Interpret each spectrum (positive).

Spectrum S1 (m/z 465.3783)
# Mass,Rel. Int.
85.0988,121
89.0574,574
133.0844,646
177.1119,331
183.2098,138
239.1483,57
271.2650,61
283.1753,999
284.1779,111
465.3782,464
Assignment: Composition C25H53O7+; not identified further. A better scan would help confirm this. Retention 6.7 min.

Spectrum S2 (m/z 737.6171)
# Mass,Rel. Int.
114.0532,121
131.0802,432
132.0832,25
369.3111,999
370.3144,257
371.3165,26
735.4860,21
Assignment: Ion formula probably C42H81N4O6+. Confidence 0.87. Retention 6.7 min.
Annotated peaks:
- m/z 131.0802 C5H11N2O2+

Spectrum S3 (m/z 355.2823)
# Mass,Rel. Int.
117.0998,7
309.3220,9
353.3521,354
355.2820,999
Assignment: Ion formula probably C21H39O4+. A better scan would help confirm this. Retention 6.7 min.

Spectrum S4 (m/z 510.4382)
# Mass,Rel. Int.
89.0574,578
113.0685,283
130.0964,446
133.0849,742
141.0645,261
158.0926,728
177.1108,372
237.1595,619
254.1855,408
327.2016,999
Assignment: Fragments with one fitting formula: 141.0645 C6H9N2O2+, 130.0964 C5H12N3O+. Retention 6.7 min.

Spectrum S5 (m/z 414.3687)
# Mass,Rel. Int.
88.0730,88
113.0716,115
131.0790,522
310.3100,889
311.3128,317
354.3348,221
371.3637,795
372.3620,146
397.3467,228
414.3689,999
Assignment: Not annotated. Retention 6.8 min.

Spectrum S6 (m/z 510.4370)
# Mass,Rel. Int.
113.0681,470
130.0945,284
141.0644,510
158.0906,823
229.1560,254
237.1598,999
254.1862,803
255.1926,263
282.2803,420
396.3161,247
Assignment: Fragments with one fitting formula: 158.0906 C6H12N3O2+, 141.0644 C6H9N2O2+. Retention 6.8 min.

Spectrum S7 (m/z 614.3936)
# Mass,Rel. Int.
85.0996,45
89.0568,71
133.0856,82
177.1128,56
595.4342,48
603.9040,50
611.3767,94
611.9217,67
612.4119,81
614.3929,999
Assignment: Unassigned. Retention 6.8 min.

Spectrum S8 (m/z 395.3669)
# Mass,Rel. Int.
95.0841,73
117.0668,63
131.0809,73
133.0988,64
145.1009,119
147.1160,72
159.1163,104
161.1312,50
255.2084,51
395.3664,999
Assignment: Composition C29H47+; not identified further. Retention 6.9 min.

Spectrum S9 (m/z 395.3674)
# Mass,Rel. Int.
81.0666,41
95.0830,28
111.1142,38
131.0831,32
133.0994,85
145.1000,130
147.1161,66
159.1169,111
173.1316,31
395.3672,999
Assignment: Fragments with one fitting formula: 173.1316 C13H17+, 147.1161 C11H15+, 145.1000 C11H13+. Retention 6.9 min.

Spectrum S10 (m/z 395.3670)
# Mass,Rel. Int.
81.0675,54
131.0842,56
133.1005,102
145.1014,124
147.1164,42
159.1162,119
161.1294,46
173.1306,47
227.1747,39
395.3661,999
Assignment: Composition C29H47+; not identified further. A better scan would help confirm this. Confidence 0.93. Retention 6.9 min.
Annotated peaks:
- m/z 395.3661 precursor
- m/z 173.1306 C13H17+
- m/z 159.1162 C12H15+
- m/z 147.1164 C11H15+
- m/z 133.1005 C10H13+
- m/z 131.0842 C10H11+

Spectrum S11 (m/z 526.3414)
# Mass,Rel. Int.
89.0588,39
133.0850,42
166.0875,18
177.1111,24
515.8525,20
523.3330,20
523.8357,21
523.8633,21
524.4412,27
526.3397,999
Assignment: Fragments with one fitting formula: 89.0588 C4H9O2+. Possible markers: 89.0588 (polyethylene glycol unit). Retention 6.9 min.

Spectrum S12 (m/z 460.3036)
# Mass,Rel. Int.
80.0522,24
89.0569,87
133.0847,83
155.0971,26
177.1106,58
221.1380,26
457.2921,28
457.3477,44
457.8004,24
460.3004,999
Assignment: Unassigned. Retention 6.9 min.

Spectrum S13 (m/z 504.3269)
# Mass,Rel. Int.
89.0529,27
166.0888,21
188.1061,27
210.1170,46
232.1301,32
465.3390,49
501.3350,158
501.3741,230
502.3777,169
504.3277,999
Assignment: No confident match or formula. Retention 6.9 min.

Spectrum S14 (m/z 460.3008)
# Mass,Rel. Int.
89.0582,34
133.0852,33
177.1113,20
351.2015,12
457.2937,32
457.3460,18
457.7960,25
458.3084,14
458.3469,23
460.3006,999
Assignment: Unknown. Retention 6.9 min.

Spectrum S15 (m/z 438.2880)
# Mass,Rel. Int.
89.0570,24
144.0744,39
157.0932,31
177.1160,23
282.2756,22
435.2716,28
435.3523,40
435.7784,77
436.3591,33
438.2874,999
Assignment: Not annotated. Retention 7.0 min.
